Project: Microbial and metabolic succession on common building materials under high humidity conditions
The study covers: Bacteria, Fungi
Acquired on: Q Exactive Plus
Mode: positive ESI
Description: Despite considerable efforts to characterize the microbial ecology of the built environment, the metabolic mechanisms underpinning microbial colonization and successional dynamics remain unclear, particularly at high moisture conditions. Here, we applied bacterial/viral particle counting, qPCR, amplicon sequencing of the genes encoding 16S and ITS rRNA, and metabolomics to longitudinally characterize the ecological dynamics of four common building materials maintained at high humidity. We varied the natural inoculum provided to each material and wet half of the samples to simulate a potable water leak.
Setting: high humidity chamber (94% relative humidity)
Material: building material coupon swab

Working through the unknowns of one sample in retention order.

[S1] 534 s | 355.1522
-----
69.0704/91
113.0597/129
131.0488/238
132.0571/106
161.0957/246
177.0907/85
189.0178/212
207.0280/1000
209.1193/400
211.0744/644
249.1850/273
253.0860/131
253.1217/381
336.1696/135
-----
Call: C21H23O5+; most likely C21H22O5 as [M+H]+. No structure assigned. This scan alone may not settle the call.
Peak assignments: 69.0704 = C5H9+; 113.0597 = C6H9O2+; 131.0488 = C9H7O+; 132.0571 = C9H8O+•; 161.0957 = C11H13O+; 177.0907 = C11H13O2+; 207.0280 = C10H7O5+; 211.0744 = C14H11O2+; 253.0860 = C16H13O3+; 253.1217 = C17H17O2+

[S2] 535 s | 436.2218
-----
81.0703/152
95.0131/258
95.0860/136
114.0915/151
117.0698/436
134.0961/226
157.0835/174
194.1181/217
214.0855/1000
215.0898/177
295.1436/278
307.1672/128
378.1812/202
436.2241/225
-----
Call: C25H30N3O4+; most likely C25H29N3O4 as [M+H]+. No structure assigned.
Peak assignments: 81.0703 = C6H9+; 95.0131 = C5H3O2+; 95.0860 = C7H11+; 114.0915 = C6H12NO+; 117.0698 = C9H9+; 134.0961 = C9H12N+; 194.1181 = C11H16NO2+; 214.0855 = C13H12NO2+; 295.1436 = C18H19N2O2+; 307.1672 = C19H21N3O+•; 378.1812 = C22H24N3O3+; 436.2241 = C25H30N3O4+ precursor

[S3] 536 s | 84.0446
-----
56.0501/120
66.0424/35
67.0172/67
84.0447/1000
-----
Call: Ion formula probably C4H6NO+. Possibly formed in the source.
Peak assignments: 56.0501 = C3H6N+; 67.0172 = C4H3O+; 84.0447 = C4H6NO+ precursor

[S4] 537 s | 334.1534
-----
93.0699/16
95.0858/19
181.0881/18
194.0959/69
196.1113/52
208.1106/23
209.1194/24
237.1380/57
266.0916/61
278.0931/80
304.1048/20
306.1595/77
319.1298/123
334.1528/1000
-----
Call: Ion formula probably C20H20N3O2+. Possibly formed in the source.
Peak assignments: 93.0699 = C7H9+; 95.0858 = C7H11+; 181.0881 = C13H11N+•; 194.0959 = C14H12N+; 196.1113 = C14H14N+; 209.1194 = C15H15N+•; 237.1380 = C16H17N2+; 266.0916 = C15H12N3O2+; 278.0931 = C16H12N3O2+; 306.1595 = C19H20N3O+; 319.1298 = C19H17N3O2+•; 334.1528 = C20H20N3O2+ precursor

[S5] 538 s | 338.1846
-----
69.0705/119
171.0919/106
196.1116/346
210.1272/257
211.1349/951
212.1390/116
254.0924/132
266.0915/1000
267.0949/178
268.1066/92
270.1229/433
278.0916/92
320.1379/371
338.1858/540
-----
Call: C20H24N3O2+; most likely C20H23N3O2 as [M+H]+. No structure assigned. This scan alone may not settle the call.
Peak assignments: 69.0705 = C5H9+; 171.0919 = C11H11N2+; 196.1116 = C14H14N+; 210.1272 = C15H16N+; 211.1349 = C15H17N+•; 254.0924 = C14H12N3O2+; 266.0915 = C15H12N3O2+; 268.1066 = C15H14N3O2+; 270.1229 = C15H16N3O2+; 338.1858 = C20H24N3O2+ precursor

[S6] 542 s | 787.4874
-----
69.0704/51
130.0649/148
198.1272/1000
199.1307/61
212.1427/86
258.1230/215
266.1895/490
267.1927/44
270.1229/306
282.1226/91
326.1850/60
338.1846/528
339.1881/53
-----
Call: C48H63N6O4+; most likely C24H31N3O2 as [2M+H]+. No structure assigned. This ion alone may not settle the call.
Peak assignments: 69.0704 = C5H9+; 130.0649 = C9H8N+; 198.1272 = C14H16N+; 212.1427 = C15H18N+; 258.1230 = C14H16N3O2+; 266.1895 = C19H24N+; 270.1229 = C15H16N3O2+; 282.1226 = C16H16N3O2+; 326.1850 = C19H24N3O2+

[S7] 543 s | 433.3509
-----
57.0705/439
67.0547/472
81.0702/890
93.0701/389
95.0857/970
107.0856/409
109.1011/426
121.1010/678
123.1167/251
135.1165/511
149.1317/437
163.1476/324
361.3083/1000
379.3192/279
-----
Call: C24H49O6+; most likely C24H48O6 as [M+H]+. No structure assigned.
Peak assignments: 57.0705 = C4H9+; 67.0547 = C5H7+; 81.0702 = C6H9+; 93.0701 = C7H9+; 95.0857 = C7H11+; 107.0856 = C8H11+; 109.1011 = C8H13+; 121.1010 = C9H13+; 123.1167 = C9H15+; 135.1165 = C10H15+; 149.1317 = C11H17+; 163.1476 = C12H19+; 361.3083 = C24H41O2+; 379.3192 = C24H43O3+
Chance of each structure for C24H48O6 [M+H]+: CCCCCCCC(O)C(O)CCC(O)C(O)CCCCCCCCCCC(=O)O (in silico) 0.06; Tetrasclerol F, CCCCCCCCCC(O)C(O)CCC(O)C(O)CCCCCCCCC(=O)O 0.04; none of these 0.90

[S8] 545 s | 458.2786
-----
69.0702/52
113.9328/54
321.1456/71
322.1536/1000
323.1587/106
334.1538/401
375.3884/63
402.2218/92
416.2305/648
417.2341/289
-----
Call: Ion formula probably C29H36N3O2+.
Peak assignments: 69.0702 = C5H9+; 322.1536 = C19H20N3O2+; 334.1538 = C20H20N3O2+
Chance of each structure for C29H35N3O2 [M+H]+: C=CC(C)(C)c1[nH]c2c(CC=C(C)C)cc(CC=C(C)C)cc2c1C=c1nc(O)c(=C)[nH]c1=O 0.46; C=CC(C)(C)c1[nH]c2ccc(CC=C(C)C)c(CC=C(C)C)c2c1C=c1nc(O)c(=C)[nH]c1=O 0.10; none of these 0.44

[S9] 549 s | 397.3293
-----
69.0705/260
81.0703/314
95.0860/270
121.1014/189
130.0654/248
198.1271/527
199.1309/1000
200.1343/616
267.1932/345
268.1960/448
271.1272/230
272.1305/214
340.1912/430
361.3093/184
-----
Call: Ion formula probably C24H45O4+.

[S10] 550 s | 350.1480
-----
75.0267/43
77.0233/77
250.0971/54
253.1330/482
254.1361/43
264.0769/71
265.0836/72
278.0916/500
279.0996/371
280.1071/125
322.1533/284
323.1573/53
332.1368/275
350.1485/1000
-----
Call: Precursor loses CO to 322.1533. Small ions: 77.0233 C2H5O3+.

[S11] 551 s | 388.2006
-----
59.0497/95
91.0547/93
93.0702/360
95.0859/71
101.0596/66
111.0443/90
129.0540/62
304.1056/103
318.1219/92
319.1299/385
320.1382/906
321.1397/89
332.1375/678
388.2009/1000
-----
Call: C24H26N3O2+; most likely C24H25N3O2 as [M+H]+. No structure assigned.
Peak assignments: 59.0497 = C3H7O+; 91.0547 = C7H7+; 93.0702 = C7H9+; 95.0859 = C7H11+; 101.0596 = C5H9O2+; 111.0443 = C6H7O2+; 318.1219 = C19H16N3O2+; 319.1299 = C19H17N3O2+•; 320.1382 = C19H18N3O2+; 332.1375 = C20H18N3O2+; 388.2009 = C24H26N3O2+ precursor

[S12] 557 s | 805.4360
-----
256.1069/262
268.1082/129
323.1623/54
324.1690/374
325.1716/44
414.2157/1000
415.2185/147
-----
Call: Ion formula probably C48H58N6NaO4+. This ion alone may not settle the call.

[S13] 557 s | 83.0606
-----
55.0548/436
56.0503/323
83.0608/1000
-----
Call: C4H7N2+; most likely C4H6N2 as [M+H]+. No structure assigned.

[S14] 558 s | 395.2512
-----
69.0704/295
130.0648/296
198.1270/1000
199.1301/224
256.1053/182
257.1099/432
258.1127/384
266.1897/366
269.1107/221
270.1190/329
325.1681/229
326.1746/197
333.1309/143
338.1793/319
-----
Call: Possibly a dimer of the ion at 198.1270. Small ions: 130.0648 C9H8N+, 69.0704 C5H9+. Often a marker: 130.0648 (indole methylene); isomers are possible.

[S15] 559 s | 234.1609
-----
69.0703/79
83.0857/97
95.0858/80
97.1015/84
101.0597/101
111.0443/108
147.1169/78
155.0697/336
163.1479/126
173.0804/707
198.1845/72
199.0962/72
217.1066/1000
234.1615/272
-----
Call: Small ions: 163.1479 C12H19+, 147.1169 C11H15+, 97.1015 C7H13+, 95.0858 C7H11+, 83.0857 C6H11+, 69.0703 C5H9+.
